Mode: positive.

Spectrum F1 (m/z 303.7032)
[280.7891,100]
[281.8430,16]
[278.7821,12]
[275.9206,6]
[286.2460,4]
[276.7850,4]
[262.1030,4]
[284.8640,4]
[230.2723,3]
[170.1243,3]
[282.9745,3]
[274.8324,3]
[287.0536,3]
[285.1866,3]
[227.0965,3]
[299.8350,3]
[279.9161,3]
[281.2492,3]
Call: Likely inorganic or metal-containing ion. (p = 0.65). It comes off at 1110 s.

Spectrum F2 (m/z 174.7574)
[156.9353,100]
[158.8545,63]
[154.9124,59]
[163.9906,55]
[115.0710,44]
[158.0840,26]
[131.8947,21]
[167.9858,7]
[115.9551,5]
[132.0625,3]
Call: Likely inorganic or metal-containing ion. (p = 0.65). It comes off at 1142 s.

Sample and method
Organism or sample type: Fungi
MS platform: amaZon X
Preparation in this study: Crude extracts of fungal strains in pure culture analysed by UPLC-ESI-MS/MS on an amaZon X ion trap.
Sample metadata: method: UPLC-ESI-MS/MS, amaZon X; material: crude extract of pure fungal culture; setting: root endosphere isolate
Dataset: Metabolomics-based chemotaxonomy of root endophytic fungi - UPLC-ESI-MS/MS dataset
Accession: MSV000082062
